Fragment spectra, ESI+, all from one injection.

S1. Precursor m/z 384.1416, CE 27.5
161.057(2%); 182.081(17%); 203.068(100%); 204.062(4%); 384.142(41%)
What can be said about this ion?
Formula candidates: C19H23NNaO6+, score 0.26.

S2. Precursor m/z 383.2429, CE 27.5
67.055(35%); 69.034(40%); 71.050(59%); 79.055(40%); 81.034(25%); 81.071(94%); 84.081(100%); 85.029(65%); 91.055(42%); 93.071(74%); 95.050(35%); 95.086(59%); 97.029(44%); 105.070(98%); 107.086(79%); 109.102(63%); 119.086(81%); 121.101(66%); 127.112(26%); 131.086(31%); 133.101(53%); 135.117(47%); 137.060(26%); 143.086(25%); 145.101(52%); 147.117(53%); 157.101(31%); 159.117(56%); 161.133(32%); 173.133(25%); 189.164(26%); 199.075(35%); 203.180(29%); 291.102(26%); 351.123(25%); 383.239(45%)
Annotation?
Mass differences fit C6H12O6 to 203.180. Small ions: 173.133 C13H17+, 161.133 C12H17+, 159.117 C12H15+, 157.101 C12H13+, 147.117 C11H15+, 145.101 C11H13+, 143.086 C11H11+, 135.117 C10H15+, 133.101 C10H13+, 131.086 C10H11+, 127.112 C8H15O+, 121.101 C9H13+, 119.086 C9H11+, 109.102 C8H13+, 107.086 C8H11+, 105.070 C8H9+, 97.029 C5H5O2+, 95.086 C7H11+, 95.050 C6H7O+, 93.071 C7H9+, 91.055 C7H7+, 85.029 C4H5O2+, 84.081 C5H10N+, 81.071 C6H9+, 81.034 C5H5O+, 79.055 C6H7+. Possible markers: 91.055 (benzyl or tropylium), 84.081 (lysine or pipecolate immonium).

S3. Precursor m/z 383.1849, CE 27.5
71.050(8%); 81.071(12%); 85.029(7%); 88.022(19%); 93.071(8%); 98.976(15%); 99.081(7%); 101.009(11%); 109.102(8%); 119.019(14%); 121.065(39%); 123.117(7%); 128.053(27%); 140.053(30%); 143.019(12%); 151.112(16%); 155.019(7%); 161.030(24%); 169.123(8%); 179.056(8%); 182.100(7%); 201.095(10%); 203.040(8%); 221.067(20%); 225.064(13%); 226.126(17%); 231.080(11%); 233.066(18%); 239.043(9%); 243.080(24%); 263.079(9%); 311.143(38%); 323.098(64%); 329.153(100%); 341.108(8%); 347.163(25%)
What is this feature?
Mass differences fit 2 H2O to 347.163, 3 H2O to 329.153. Small ions: 169.123 C10H17O2+, 151.112 C10H15O+, 123.117 C9H15+, 121.065 C8H9O+, 109.102 C8H13+, 99.081 C6H11O+, 93.071 C7H9+, 85.029 C4H5O2+, 81.071 C6H9+.

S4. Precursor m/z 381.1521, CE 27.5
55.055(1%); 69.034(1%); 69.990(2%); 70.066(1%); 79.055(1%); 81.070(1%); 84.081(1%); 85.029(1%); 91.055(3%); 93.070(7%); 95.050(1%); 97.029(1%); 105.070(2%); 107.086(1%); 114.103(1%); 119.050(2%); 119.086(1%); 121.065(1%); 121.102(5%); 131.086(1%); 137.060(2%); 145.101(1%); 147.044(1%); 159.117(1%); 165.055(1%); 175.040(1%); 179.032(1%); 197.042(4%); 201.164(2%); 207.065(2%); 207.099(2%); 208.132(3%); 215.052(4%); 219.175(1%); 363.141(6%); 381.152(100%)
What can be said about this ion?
Mass differences fit H2O to 363.141. Small ions: 159.117 C12H15+, 145.101 C11H13+, 131.086 C10H11+, 121.102 C9H13+, 121.065 C8H9O+, 119.086 C9H11+, 114.103 C5H12N3+, 107.086 C8H11+, 105.070 C8H9+, 97.029 C5H5O2+, 95.050 C6H7O+, 93.070 C7H9+, 91.055 C7H7+, 85.029 C4H5O2+, 84.081 C5H10N+, 81.070 C6H9+, 79.055 C6H7+, 69.034 C4H5O+. Possible markers: 91.055 (benzyl or tropylium). Formula candidates: C15H21N6O6+, score 0.45.

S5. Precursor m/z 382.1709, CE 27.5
56.966(7%); 57.071(3%); 67.055(4%); 69.034(7%) [C4H5O+]; 69.071(3%); 72.045(8%) [C3H6NO+]; 73.029(3%); 81.034(4%); 85.029(20%) [C4H5O2+]; 85.066(5%) [C5H9O+]; 90.056(53%) [C3H8NO2+]; 91.055(4%); 95.050(4%); 97.029(10%) [C5H5O2+]; 98.024(7%) [C4H4NO2+]; 98.976(11%); 103.076(3%); 116.035(7%) [C4H6NO3+]; 116.986(6%); 124.076(8%) [C7H10NO+]; 127.039(6%) [C6H7O3+]; 137.060(10%) [C8H9O2+]; 142.086(4%); 145.050(4%) [C6H9O4+]; 158.996(5%); 184.097(11%) [C9H14NO3+ (loss of C6H14O7)]; 187.044(3%); 202.108(18%) [C9H16NO4+ (loss of C6H12O6)]; 219.018(3%); 220.118(100%) [C9H18NO5+ (loss of C6H10O5)]; 224.064(8%); 233.067(7%); 237.028(4%); 292.088(6%); 355.070(4%); 373.080(5%)
What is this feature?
Tentatively CC(C)(COC1OC(CO)C(O)C(O)C1O)C(O)C(=O)NCCC(=O)O or a related isomer (C15H27NO10, [M+H]+).
Chance of each structure for C15H27NO10 [M+H]+: CC(C)(COC1OC(CO)C(O)C(O)C1O)C(O)C(=O)NCCC(=O)O, p=22%; not listed, p=78%

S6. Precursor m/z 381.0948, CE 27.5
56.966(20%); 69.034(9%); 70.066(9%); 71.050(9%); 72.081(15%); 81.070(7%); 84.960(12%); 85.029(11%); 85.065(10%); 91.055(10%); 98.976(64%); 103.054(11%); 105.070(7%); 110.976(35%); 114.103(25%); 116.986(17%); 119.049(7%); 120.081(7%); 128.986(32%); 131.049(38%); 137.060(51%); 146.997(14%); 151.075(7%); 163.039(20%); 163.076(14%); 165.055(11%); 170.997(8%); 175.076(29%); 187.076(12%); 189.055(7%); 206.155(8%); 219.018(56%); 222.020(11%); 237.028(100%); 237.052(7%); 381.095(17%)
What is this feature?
Small ions: 137.060 C8H9O2+, 120.081 C8H10N+, 114.103 C5H12N3+, 105.070 C8H9+, 103.054 C8H7+, 91.055 C7H7+, 85.065 C5H9O+, 85.029 C4H5O2+, 81.070 C6H9+, 72.081 C4H10N+, 70.066 C4H8N+.

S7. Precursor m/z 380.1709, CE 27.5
56.966(7%); 91.055(9%) [C7H7+]; 93.071(9%) [C7H9+]; 95.050(4%); 97.029(4%) [C5H5O2+]; 98.976(3%); 103.055(5%) [C8H7+]; 114.055(3%); 116.986(2%); 119.049(6%) [C8H7O+]; 121.065(100%) [C8H9O+]; 137.060(5%) [C8H9O2+]; 138.064(2%); 147.044(4%) [C9H7O2+]; 151.039(3%); 165.055(4%) [C9H9O3+]; 175.039(7%) [C10H7O3+]; 207.066(10%) [C11H11O4+ (loss of C8H15NO3)]; 211.028(2%); 261.029(2%); 297.028(2%); 315.041(4%); 339.039(3%); 357.050(12%)
What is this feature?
Tentatively Ligstroside-aglycone, CC=C1C(O)OC=C(C(=O)OC)C1CC(=O)OCCc1ccc(O)cc1 or a related isomer (C19H22O7, [M+NH4]+).
Chance of each structure for C19H22O7 [M+NH4]+: Ligstroside-aglycone, CC=C1C(O)OC=C(C(=O)OC)C1CC(=O)OCCc1ccc(O)cc1, p=28%; COC(=O)C1=COC(C)C(C=O)C1CC(=O)OCCc1ccc(O)cc1, p=8%; COC(=O)CC1C(C(=O)OCCc2ccc(O)cc2)=COC(C)C1C=O, p=8%; not listed, p=56%

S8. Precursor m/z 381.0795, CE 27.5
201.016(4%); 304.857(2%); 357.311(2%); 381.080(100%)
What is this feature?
Ion formula probably C15H18NaO10+.

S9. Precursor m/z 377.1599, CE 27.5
53.039(2%); 56.966(2%); 91.055(13%) [C7H7+]; 93.071(9%) [C7H9+]; 95.050(2%); 103.055(6%) [C8H7+]; 121.065(100%) [C8H9O+]; 137.060(7%) [C8H9O2+]; 165.055(6%) [C9H9O3+]
What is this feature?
Tentatively CC=C1C(OC)OC=C(C(=O)OC)C1CC(=O)OCCc1ccc(O)cc1 or a related isomer (C20H24O7, [M+H]+).
Chance of each structure for C20H24O7 [M+H]+: CC=C1C(OC)OC=C(C(=O)OC)C1CC(=O)OCCc1ccc(O)cc1, p=41%; not listed, p=59%

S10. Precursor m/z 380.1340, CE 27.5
55.055(1%); 57.034(1%); 59.050(6%) [C3H7O+]; 73.065(1%); 79.055(2%); 81.034(1%); 91.055(2%) [C7H7+]; 106.065(2%); 119.049(1%); 120.044(1%); 131.049(1%); 132.045(2%); 134.060(5%) [C8H8NO+]; 137.060(3%) [C8H9O2+]; 138.063(2%); 144.045(3%) [C9H6NO+]; 150.055(1%); 160.039(11%) [C9H6NO2+]; 162.055(17%) [C9H8NO2+]; 176.071(5%) [C10H10NO2+]; 178.050(9%) [C9H8NO3+]; 188.034(2%); 192.065(15%) [C10H10NO3+ (loss of C8H12O5)]; 194.081(54%) [C10H12NO3+ (loss of C8H10O5)]; 206.045(1%); 220.060(4%) [C11H10NO4+ (loss of C7H12O4)]; 236.093(2%) [C12H14NO4+ (loss of C6H8O4)]; 238.070(1%); 276.123(2%); 278.102(7%) [C14H16NO5+ (loss of C4H6O3)]; 292.118(19%) [C15H18NO5+ (loss of C3H4O3)]; 294.134(34%) [C15H20NO5+ (loss of C3H2O3)]; 320.113(10%) [C16H18NO6+ (loss of C2H4O2)]; 336.145(11%) [C17H22NO6+ (loss of CO2)]; 338.123(11%) [C16H20NO7+ (loss of C2H2O)]; 380.134(100%) [C18H22NO8+ (precursor)]
Best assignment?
Ion formula probably C18H22NO8+.
Chance of each structure for C18H21NO8 [M+H]+: COC1C(O)C(O)C(Oc2ccc3cc(NC=O)c(=O)oc3c2)OC1(C)C, p=10%; not listed, p=90%

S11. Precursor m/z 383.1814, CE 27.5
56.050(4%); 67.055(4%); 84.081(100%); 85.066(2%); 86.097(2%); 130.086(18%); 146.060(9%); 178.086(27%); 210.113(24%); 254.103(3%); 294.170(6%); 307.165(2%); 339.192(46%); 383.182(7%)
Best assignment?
Mass differences fit CO2 to 339.192. Formula candidates: C18H27N2O7+, score 0.83. If C18H27N2O7+: fragment formulas: 339.192 C17H27N2O5+, 294.170 C16H24NO4+, 210.113 C11H16NO3+, 178.086 C10H12NO2+, 146.060 C9H8NO+, 130.086 C6H12NO2+, 84.081 C5H10N+.

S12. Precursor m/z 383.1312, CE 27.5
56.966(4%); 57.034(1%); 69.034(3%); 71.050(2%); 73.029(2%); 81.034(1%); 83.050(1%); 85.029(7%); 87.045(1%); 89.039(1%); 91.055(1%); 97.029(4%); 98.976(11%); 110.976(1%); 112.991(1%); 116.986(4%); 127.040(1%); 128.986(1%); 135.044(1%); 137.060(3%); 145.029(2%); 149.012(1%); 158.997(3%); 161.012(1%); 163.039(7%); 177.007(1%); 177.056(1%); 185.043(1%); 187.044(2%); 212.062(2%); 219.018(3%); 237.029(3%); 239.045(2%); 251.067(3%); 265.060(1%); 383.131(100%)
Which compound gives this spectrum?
Ion formula probably C16H24NaO9+.

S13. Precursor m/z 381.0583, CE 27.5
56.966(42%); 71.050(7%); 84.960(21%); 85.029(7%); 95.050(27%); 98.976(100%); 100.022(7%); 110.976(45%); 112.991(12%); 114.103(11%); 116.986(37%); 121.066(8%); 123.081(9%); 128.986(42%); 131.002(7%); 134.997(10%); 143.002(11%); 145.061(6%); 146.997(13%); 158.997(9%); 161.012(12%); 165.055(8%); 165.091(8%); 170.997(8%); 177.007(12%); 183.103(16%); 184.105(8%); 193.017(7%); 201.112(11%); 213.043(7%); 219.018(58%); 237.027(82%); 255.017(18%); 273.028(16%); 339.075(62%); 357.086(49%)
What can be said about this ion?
Small ions: 145.061 C5H9N2O3+, 123.081 C8H11O+, 121.066 C8H9O+, 114.103 C5H12N3+, 95.050 C6H7O+, 85.029 C4H5O2+.

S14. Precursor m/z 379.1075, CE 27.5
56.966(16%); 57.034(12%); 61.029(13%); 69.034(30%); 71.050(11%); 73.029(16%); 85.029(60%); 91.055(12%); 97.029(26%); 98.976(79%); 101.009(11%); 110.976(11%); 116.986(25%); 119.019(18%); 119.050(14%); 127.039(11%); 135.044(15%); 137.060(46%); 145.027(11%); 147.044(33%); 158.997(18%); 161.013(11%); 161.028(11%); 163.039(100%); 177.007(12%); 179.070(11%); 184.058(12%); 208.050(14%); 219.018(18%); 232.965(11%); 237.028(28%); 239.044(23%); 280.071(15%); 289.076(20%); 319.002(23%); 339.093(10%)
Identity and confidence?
Small ions: 127.039 C6H7O3+, 97.029 C5H5O2+, 91.055 C7H7+, 85.029 C4H5O2+.

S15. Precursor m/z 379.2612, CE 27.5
67.055(10%) [C5H7+]; 69.071(11%) [C5H9+]; 79.055(9%) [C6H7+]; 81.071(16%) [C6H9+]; 91.055(9%) [C7H7+]; 93.071(14%) [C7H9+]; 95.086(17%) [C7H11+]; 105.071(12%) [C8H9+]; 109.102(5%) [C8H13+]; 119.086(7%) [C9H11+]; 121.102(8%) [C9H13+]; 126.144(5%); 131.087(5%) [C10H11+]; 145.101(7%) [C11H13+]; 300.143(5%); 379.261(100%) [C24H36NaO2+ (precursor)]
Annotation?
Ion formula probably C24H36NaO2+.

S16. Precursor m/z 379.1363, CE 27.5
149.046(2%); 201.065(2%); 202.073(4%); 203.080(3%); 204.089(11%) [C9H10N5O+ (loss of C6H9NO5)]; 216.088(100%) [C10H10N5O+ (loss of C5H9NO5)]; 217.096(5%); 218.104(9%) [C10H12N5O+ (loss of C5H7NO5)]; 225.064(4%); 226.073(2%); 230.104(11%); 240.088(25%); 242.104(5%); 244.084(2%); 246.099(14%) [C11H12N5O2+ (loss of C4H7NO4)]; 258.099(8%); 283.094(2%); 286.094(33%) [C13H12N5O3+ (loss of C2H7NO3)]; 315.120(2%); 333.130(3%); 347.111(3%); 361.126(7%) [C15H17N6O5+ (loss of H2O)]; 379.137(46%) [C15H19N6O6+ (precursor)]
Identity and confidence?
Ion C15H19N6O6+, likely [M+H]+ of C15H18N6O6; structure open.
Chance of each structure for C15H18N6O6 [M+H]+: COC(=O)NC(C(=O)O)C(O)Cc1c(C)nc2n(C)c3nc[nH]c3c(=O)n12 (in silico), p=22%; not listed, p=78%

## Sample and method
Study organism: Osmanthus fragrans
Mass spectrometer: Q Exactive
Dataset: Reference metabolome of Osmanthus fragrans, several tissues, redundant spectra removed
